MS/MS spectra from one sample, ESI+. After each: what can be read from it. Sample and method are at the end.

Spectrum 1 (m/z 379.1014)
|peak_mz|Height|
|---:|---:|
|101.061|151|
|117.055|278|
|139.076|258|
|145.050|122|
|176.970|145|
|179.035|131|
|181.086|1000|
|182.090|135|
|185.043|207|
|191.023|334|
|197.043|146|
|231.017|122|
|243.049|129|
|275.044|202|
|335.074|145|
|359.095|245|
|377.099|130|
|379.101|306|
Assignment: Small ions: 117.055 C5H9O3+, 101.061 C5H9O2+. It comes off at 120 s.

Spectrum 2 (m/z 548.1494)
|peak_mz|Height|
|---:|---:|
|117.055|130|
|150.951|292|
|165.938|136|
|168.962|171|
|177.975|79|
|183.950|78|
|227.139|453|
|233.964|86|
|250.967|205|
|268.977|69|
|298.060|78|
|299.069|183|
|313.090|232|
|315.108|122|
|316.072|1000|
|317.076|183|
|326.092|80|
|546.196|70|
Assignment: Small ions: 117.055 C5H9O3+. It comes off at 148 s.

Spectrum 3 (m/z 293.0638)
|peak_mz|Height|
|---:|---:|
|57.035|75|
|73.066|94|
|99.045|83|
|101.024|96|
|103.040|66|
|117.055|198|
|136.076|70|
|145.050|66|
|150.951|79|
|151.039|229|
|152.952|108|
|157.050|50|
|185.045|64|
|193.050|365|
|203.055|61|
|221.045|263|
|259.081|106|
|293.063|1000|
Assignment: Small ions: 117.055 C5H9O3+, 103.040 C4H7O3+, 101.024 C4H5O3+, 99.045 C5H7O2+. It comes off at 124 s.

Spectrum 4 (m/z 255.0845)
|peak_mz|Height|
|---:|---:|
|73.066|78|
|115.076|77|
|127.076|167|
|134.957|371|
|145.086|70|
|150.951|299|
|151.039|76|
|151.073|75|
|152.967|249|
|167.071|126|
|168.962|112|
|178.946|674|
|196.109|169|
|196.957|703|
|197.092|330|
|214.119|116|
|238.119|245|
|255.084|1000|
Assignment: Small ions: 145.086 C7H13O3+, 127.076 C7H11O2+, 115.076 C6H11O2+. It comes off at 118 s.

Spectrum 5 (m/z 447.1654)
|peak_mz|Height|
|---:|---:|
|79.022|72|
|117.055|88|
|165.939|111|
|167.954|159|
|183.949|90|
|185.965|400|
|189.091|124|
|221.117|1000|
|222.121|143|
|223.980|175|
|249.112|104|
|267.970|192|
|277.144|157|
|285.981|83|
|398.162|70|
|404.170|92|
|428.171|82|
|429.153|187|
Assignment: Ion formula probably C23H27O9+. (p = 0.67). It comes off at 117 s.
Peak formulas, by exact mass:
- 117.055 = C5H9O3+
- 189.091 = C12H13O2+
- 221.117 = C13H17O3+
- 249.112 = C14H17O4+
- 277.144 = C16H21O4+

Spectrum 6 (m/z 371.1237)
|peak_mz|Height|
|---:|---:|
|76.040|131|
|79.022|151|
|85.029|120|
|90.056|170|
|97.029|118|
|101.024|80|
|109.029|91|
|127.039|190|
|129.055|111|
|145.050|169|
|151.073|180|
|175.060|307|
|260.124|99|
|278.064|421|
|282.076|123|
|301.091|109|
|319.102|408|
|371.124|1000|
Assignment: Small ions: 129.055 C6H9O3+, 127.039 C6H7O3+, 109.029 C6H5O2+, 101.024 C4H5O3+, 97.029 C5H5O2+, 90.056 C3H8NO2+, 85.029 C4H5O2+, 76.040 C2H6NO2+. It comes off at 91 s.

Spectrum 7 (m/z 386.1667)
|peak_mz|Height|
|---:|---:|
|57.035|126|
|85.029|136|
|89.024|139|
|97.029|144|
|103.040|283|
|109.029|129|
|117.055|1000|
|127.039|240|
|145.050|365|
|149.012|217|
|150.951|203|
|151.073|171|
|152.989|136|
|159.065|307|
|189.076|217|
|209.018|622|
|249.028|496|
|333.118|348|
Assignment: Small ions: 127.039 C6H7O3+, 117.055 C5H9O3+, 109.029 C6H5O2+, 103.040 C4H7O3+, 97.029 C5H5O2+, 89.024 C3H5O3+, 85.029 C4H5O2+. It comes off at 102 s.

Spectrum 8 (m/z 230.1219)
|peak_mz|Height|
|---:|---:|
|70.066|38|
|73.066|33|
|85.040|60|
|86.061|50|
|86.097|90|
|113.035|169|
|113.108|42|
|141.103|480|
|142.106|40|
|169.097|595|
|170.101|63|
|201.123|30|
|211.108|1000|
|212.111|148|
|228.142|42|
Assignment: Ion C10H17N2O4+, likely [M+H]+ of C10H16N2O4; structure open. The selected precursor is its M+1 isotope peak. (p = 0.92). It comes off at 138 s.

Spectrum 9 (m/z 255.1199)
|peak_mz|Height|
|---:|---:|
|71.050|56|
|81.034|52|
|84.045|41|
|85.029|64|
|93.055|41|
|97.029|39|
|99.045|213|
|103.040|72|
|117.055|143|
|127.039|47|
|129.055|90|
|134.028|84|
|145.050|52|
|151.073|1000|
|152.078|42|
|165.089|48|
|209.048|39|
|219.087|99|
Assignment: Ion formula probably C9H15N6O3+. (p = 0.58). It comes off at 90 s.
Candidates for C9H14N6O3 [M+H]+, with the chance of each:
- 2-[(2,6-diaminopurin-9-yl)methoxy]propane-1,3-diol, Nc1nc(N)c2ncn(COC(CO)CO)c2n1 38%
- 2-[(2,6-diaminopurin-9-yl)oxymethyl]propane-1,3-diol, Nc1nc(N)c2ncn(OCC(CO)CO)c2n1 3%
- other 59%
Peak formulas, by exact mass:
- 71.050 = C4H7O+
- 81.034 = C5H5O+
- 84.045 = C4H6NO+
- 85.029 = C4H5O2+
- 93.055 = C3H9O3+
- 99.045 = C5H7O2+
- 103.040 = C4H7O3+
- 117.055 = C5H9O3+
- 165.089 = C6H9N6+ (loss of C3H6O3)

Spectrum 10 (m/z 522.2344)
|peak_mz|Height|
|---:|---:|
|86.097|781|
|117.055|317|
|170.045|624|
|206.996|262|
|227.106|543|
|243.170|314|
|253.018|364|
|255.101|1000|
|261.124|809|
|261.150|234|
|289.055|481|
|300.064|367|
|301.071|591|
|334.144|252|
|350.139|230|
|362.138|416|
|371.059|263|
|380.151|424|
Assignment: Small ions: 117.055 C5H9O3+, 86.097 C5H12N+. It comes off at 139 s.

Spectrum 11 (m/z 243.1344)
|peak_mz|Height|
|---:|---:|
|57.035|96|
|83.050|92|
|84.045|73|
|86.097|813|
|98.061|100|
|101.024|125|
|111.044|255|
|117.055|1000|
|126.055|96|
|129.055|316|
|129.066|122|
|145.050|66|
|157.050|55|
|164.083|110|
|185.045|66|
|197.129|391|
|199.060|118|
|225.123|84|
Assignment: Ion formula probably C11H19N2O4+. (p = 0.83). It comes off at 140 s.
Peak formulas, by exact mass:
- 57.035 = C3H5O+
- 83.050 = C5H7O+
- 84.045 = C4H6NO+
- 86.097 = C5H12N+
- 98.061 = C5H8NO+
- 101.024 = C4H5O3+
- 111.044 = C6H7O2+
- 117.055 = C5H9O3+
- 126.055 = C6H8NO2+
- 129.055 = C6H9O3+
- 129.066 = C5H9N2O2+
- 145.050 = C6H9O4+ (loss of C5H10N2)
- 157.050 = C7H9O4+ (loss of C4H10N2)
- 164.083 = C10H12O2+•
- 197.129 = C10H17N2O2+ (loss of CH2O2)
- 225.123 = C11H17N2O3+ (loss of H2O)

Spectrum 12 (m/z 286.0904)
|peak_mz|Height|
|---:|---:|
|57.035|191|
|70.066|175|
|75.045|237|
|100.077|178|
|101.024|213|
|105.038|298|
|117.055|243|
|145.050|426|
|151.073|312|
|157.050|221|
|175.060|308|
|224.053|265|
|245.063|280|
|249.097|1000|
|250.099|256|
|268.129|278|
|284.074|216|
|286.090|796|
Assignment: Formula candidates: C10H17NNaO7+ (score 0.16, explains 64%). Mass differences fit C5H7NO3 to 157.050. Small ions: 117.055 C5H9O3+, 101.024 C4H5O3+, 100.077 C5H10NO+. It comes off at 95 s.

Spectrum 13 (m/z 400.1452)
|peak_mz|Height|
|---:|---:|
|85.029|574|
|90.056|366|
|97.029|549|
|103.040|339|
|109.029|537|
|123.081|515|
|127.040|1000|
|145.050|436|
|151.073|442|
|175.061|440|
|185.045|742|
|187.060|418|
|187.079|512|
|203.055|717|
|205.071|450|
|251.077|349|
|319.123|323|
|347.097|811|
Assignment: Ion formula probably C14H26NO12+. (p = 0.76). It comes off at 90 s.
Peak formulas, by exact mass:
- 85.029 = C4H5O2+
- 97.029 = C5H5O2+
- 103.040 = C4H7O3+
- 109.029 = C6H5O2+
- 123.081 = C8H11O+
- 127.040 = C6H7O3+
- 145.050 = C6H9O4+
- 175.061 = C7H11O5+
- 185.045 = C8H9O5+
- 187.060 = C8H11O5+
- 203.055 = C8H11O6+
- 205.071 = C8H13O6+
- 251.077 = C9H15O8+
- 347.097 = C14H19O10+ (loss of 2 H2O + NH3)

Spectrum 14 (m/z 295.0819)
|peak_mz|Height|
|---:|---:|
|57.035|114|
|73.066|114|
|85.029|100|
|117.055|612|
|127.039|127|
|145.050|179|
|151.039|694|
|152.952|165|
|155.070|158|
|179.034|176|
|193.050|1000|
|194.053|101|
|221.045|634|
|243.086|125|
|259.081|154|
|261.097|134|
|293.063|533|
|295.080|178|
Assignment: Formula candidates: C14H15O7+ (score 0.31, explains 74%). Small ions: 127.039 C6H7O3+, 117.055 C5H9O3+, 85.029 C4H5O2+. It comes off at 124 s.

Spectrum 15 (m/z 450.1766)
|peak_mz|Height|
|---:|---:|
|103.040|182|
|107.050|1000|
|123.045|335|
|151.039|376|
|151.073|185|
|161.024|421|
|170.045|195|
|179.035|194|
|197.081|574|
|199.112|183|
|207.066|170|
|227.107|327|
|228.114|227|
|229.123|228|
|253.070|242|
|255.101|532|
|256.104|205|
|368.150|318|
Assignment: Small ions: 123.045 C7H7O2+, 107.050 C7H7O+, 103.040 C4H7O3+. It comes off at 125 s.

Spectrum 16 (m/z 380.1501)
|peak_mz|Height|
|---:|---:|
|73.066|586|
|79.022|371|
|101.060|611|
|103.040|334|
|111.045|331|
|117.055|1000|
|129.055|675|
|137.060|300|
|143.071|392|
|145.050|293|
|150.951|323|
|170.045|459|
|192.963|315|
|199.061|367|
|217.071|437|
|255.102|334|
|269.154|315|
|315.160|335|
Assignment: Small ions: 143.071 C7H11O3+, 129.055 C6H9O3+, 117.055 C5H9O3+, 111.045 C6H7O2+, 103.040 C4H7O3+, 101.060 C5H9O2+. It comes off at 161 s.

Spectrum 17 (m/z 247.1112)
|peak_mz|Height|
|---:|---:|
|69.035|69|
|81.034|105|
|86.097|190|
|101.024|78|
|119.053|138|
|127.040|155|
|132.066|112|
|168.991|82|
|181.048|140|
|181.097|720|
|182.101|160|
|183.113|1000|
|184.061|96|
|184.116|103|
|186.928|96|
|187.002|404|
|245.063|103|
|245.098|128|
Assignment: Small ions: 132.066 C5H10NO3+, 127.040 C6H7O3+, 101.024 C4H5O3+, 86.097 C5H12N+, 81.034 C5H5O+. It comes off at 108 s.

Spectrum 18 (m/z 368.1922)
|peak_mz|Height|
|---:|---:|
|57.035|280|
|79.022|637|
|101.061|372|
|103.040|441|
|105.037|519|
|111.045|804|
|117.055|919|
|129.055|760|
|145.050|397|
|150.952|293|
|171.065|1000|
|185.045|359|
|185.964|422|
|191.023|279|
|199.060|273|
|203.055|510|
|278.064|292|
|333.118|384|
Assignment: Small ions: 129.055 C6H9O3+, 117.055 C5H9O3+, 111.045 C6H7O2+, 103.040 C4H7O3+, 101.061 C5H9O2+. It comes off at 131 s.

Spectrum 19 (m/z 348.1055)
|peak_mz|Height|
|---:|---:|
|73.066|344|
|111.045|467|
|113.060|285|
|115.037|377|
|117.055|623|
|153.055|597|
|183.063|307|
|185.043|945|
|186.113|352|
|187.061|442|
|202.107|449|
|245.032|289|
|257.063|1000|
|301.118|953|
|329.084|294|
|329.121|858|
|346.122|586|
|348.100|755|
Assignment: Ion formula probably C12H23KNO8+. This ion alone may not settle the call. (p = 0.76). It comes off at 156 s.
Peak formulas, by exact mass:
- 73.066 = C4H9O+
- 111.045 = C6H7O2+
- 113.060 = C6H9O2+
- 117.055 = C5H9O3+
- 153.055 = C8H9O3+
- 186.113 = C9H16NO3+
- 187.061 = C8H11O5+
- 202.107 = C9H16NO4+

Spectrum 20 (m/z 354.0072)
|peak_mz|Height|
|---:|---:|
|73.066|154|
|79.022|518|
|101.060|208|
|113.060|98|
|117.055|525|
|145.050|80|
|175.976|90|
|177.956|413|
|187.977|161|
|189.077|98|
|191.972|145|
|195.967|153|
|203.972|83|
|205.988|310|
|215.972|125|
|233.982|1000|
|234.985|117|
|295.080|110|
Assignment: Small ions: 117.055 C5H9O3+, 113.060 C6H9O2+, 101.060 C5H9O2+. It comes off at 146 s.

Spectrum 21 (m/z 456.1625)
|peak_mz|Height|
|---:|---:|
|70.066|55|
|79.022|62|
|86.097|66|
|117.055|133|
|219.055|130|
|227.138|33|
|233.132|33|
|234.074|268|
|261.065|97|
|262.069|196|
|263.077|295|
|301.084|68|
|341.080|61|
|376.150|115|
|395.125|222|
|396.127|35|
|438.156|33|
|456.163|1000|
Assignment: Small ions: 117.055 C5H9O3+, 86.097 C5H12N+. It comes off at 159 s.

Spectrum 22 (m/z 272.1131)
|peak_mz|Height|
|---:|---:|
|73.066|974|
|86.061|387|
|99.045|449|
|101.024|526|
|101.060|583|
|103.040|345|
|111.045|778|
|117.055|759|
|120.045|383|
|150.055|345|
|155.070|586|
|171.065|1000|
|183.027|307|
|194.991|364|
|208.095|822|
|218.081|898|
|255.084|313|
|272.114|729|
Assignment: Tentatively O=C(O)c1ccccc1NCC(O)C(O)C(O)CO or a related isomer (C12H17NO6, [M+H]+). (p = 0.51). It comes off at 161 s.
Candidates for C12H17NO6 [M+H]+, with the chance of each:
- O=C(O)c1ccccc1NCC(O)C(O)C(O)CO 36%
- other 64%
Peak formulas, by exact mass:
- 73.066 = C4H9O+
- 86.061 = C4H8NO+
- 99.045 = C5H7O2+
- 101.024 = C4H5O3+
- 101.060 = C5H9O2+
- 103.040 = C4H7O3+
- 111.045 = C6H7O2+
- 117.055 = C5H9O3+
- 120.045 = C7H6NO+
- 150.055 = C8H8NO2+
- 155.070 = C8H11O3+
- 171.065 = C8H11O4+
- 218.081 = C12H12NO3+ (loss of 3 H2O)
- 272.114 = C12H18NO6+ (precursor)

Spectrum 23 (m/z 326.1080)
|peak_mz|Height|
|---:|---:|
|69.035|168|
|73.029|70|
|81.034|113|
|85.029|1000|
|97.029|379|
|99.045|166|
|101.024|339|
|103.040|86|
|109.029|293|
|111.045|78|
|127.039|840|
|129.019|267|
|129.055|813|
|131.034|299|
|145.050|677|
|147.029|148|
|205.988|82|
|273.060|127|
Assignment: Ion C11H20NO10+, likely [M+NH4]+ of C11H16O10; structure open. (p = 0.78). It comes off at 90 s.
Peak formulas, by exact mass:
- 69.035 = C4H5O+
- 73.029 = C3H5O2+
- 81.034 = C5H5O+
- 85.029 = C4H5O2+
- 97.029 = C5H5O2+
- 99.045 = C5H7O2+
- 101.024 = C4H5O3+
- 103.040 = C4H7O3+
- 109.029 = C6H5O2+
- 111.045 = C6H7O2+
- 127.039 = C6H7O3+
- 129.019 = C5H5O4+
- 129.055 = C6H9O3+
- 131.034 = C5H7O4+
- 145.050 = C6H9O4+
- 147.029 = C5H7O5+

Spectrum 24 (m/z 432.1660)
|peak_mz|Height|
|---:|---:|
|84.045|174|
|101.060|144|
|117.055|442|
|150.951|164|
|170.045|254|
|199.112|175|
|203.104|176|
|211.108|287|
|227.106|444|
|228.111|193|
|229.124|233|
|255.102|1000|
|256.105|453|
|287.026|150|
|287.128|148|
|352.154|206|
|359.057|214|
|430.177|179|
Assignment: Small ions: 117.055 C5H9O3+, 101.060 C5H9O2+, 84.045 C4H6NO+. It comes off at 127 s.

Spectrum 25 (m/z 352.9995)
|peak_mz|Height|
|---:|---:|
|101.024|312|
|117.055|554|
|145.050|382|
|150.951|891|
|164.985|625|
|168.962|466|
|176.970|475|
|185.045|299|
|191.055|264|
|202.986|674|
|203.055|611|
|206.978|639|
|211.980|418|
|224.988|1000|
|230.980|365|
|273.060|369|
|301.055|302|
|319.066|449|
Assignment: Small ions: 117.055 C5H9O3+, 101.024 C4H5O3+. It comes off at 100 s.

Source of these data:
Organism or sample type: Fusarium fujikuroi
Acquired on: Q Exactive
Medium: low-nitrogen ICI medium (6 mM NH4NO3)
Treatment: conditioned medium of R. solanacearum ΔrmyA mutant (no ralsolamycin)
Material: culture extract
Data set: Fusarium
